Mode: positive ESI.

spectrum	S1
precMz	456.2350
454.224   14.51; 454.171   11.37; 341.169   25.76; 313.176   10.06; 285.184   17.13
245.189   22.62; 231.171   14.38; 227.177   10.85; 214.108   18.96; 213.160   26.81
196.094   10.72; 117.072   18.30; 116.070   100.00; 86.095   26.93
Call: Low-mass fragments fit 116.070 C5H10NO2+, 86.095 C5H12N+. Commonly read as 86.095 (leucine or isoleucine immonium), though other structures fit. Retention 3.8 min.

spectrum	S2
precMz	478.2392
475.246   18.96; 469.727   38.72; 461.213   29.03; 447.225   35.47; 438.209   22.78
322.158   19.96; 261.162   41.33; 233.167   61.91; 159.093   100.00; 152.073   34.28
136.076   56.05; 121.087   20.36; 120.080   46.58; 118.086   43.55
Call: Losses from the precursor: NH3 to 461.213. Low-mass fragments fit 118.086 C5H12NO2+. Candidate ion formulas, none certain: C24H36N3O5S+, score 0.23; C20H36N3O10+, score 0.14. Retention 3.9 min.

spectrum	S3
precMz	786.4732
786.474   100.00 C35H64N9O11+ (precursor); 669.393   14.23; 556.311   18.12; 538.304   9.48; 342.221   5.80
341.222   25.81; 329.187   14.71; 311.176   8.66; 229.138   6.56; 228.136   41.89 C10H18N3O3+
216.100   16.46; 200.141   54.98; 183.116   10.74 C14H15+; 155.119   7.68 C8H15N2O+
Call: Likely formula C35H63N9O11 ([M+H]+, ion C35H64N9O11+). (p = 0.75). Retention 3.9 min.

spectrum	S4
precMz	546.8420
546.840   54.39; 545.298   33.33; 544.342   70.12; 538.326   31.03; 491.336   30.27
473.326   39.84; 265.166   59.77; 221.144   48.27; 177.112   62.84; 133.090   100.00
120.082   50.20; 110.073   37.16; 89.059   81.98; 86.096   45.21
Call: Low-mass fragments fit 89.059 C4H9O2+, 86.096 C5H12N+. Commonly read as 89.059 (polyethylene glycol unit), 86.096 (leucine or isoleucine immonium), though other structures fit. Retention 4.1 min.

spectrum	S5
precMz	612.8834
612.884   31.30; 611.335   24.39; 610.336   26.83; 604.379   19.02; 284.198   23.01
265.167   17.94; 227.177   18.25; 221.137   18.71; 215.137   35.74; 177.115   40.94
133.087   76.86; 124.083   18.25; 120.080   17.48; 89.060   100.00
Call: Low-mass fragments fit 89.060 C4H9O2+. Commonly read as 89.060 (polyethylene glycol unit), though other structures fit. Retention 4.2 min.

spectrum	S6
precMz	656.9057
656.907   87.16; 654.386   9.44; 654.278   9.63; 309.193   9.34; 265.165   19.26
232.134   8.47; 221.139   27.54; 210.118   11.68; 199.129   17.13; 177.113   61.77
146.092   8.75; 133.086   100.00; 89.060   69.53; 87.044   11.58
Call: Low-mass fragments fit 89.060 C4H9O2+, 87.044 C4H7O2+. Commonly read as 89.060 (polyethylene glycol unit), though other structures fit. Retention 4.3 min.

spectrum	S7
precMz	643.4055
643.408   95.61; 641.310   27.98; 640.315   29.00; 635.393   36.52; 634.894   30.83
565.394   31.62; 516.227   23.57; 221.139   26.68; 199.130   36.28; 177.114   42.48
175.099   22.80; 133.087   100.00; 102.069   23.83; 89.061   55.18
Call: Low-mass fragments fit 89.061 C4H9O2+. Commonly read as 89.061 (polyethylene glycol unit), though other structures fit. Retention 4.3 min.

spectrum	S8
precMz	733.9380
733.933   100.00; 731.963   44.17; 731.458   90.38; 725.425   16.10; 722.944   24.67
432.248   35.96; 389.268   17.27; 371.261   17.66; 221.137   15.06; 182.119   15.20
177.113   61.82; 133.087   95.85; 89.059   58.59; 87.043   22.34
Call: Low-mass fragments fit 89.059 C4H9O2+, 87.043 C4H7O2+. Commonly read as 89.059 (polyethylene glycol unit), though other structures fit. Retention 4.5 min.

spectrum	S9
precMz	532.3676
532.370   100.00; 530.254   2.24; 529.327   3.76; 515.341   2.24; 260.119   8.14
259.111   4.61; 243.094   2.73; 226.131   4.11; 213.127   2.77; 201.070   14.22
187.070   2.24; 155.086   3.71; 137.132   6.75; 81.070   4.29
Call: Losses from the precursor: NH3 to 515.341. Retention 7.5 min.

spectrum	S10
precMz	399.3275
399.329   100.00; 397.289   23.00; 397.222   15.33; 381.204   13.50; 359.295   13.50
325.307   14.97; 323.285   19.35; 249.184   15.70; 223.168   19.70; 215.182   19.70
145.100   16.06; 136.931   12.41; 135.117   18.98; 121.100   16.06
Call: Composition C27H43O2+; not identified further. This scan alone may not settle the call. Retention 8.3 min.

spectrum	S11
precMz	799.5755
799.577   11.01 C48H79O9+ (precursor); 782.574   4.32; 781.568   4.59 C48H77O8+ (loss of H2O); 765.555   4.54; 764.557   9.19
763.551   13.28 C48H75O7+ (loss of 2 H2O); 745.545   13.39 C48H73O6+ (loss of 3 H2O); 728.529   5.65; 391.286   4.37 C24H39O4+; 373.277   10.02 C24H37O3+
356.265   18.59; 355.265   100.00 C24H35O2+; 337.256   6.64; 245.157   4.32 C16H21O2+
Call: Likely formula C48H78O9 ([M+H]+, ion C48H79O9+). (p = 0.85). Retention 8.6 min.
Structure candidates for C48H78O9 [M+H]+, most likely first: 48% CC(CCC(=O)OC1CCC2(C)C(C1)CC(O)C1C2CC(O)C2(C)C(C(C)CCC(=O)O)CCC12)C1CCC2C3C(O)CC4CC(O)CCC4(C)C3CC(O)C12C; 7% CC(CCC(=O)OC(=O)CCC(C)C1CCC2C3C(O)CC4CC(O)CCC4(C)C3CC(O)C12C)C1CCC2C3C(O)CC4CC(O)CCC4(C)C3CC(O)C12C; 45% not listed

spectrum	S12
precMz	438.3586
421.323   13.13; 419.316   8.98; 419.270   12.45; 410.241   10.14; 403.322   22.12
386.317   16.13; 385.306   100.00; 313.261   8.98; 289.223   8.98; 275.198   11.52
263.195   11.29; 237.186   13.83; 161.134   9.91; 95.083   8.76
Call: Ion formula probably C26H48NO4+. Retention 8.7 min.

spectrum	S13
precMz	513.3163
511.347   3.14; 510.384   3.22; 508.352   2.85; 495.307   9.33 C24H48O8P+ (loss of H2O); 493.396   3.97
493.359   3.85; 477.302   8.12 C24H46O7P+ (loss of 2 H2O); 421.258   2.93; 343.314   3.68; 342.308   17.61
341.308   100.00 C21H41O3+; 155.012   10.13; 98.985   2.72; 89.059   2.68
Call: Probably LPG 18:0, C24H49O9P, as [M+H]+. (p = 0.74). Retention 8.9 min.

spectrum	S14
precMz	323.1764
323.176   100.00 C20H23N2O2+ (precursor); 321.232   5.03; 308.155   8.98; 253.094   17.72; 252.091   56.79
251.083   30.91 C15H11N2O2+ (loss of C5H12); 236.092   6.35; 235.088   9.70 C15H11N2O+ (loss of C5H12O); 224.078   5.39; 223.085   9.10 C14H11N2O+
207.070   5.03; 179.077   8.39; 107.086   4.67 C8H11+; 95.086   4.91 C7H11+
Call: Tentatively 1-(methylamino)-4-(pentylamino)anthracene-9,10-dione, CCCCCNc1ccc(NC)c2c1C(=O)c1ccccc1C2=O or a related isomer (C20H22N2O2, [M+H]+). Class: Anthracenes. (p = 0.52). Retention 9.3 min.
Structure candidates for C20H22N2O2 [M+H]+, most likely first: 30% 1-(methylamino)-4-(pentylamino)anthracene-9,10-dione, CCCCCNc1ccc(NC)c2c1C(=O)c1ccccc1C2=O; 70% not listed

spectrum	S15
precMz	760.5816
760.589   34.28 C42H83NO8P+ (precursor); 758.565   6.01; 758.018   2.34; 757.586   2.48; 756.568   2.05
511.468   1.73; 501.292   2.23; 464.285   3.45; 339.275   2.05; 186.079   3.24
185.079   7.52; 184.075   100.00; 125.002   5.25 C2H6O4P+; 86.096   2.34
Call: Likely formula C42H82NO8P ([M+H]+, ion C42H83NO8P+). Class: Glycerophospholipids. This scan alone may not settle the call. (p = 0.77). Retention 10.2 min.

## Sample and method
Sample origin: Mus musculus
MS platform: maXis
Preparation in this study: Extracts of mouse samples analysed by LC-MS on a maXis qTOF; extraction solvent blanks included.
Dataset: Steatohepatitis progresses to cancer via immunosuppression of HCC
Tags: HCC, NAFLD, NASH
Accession: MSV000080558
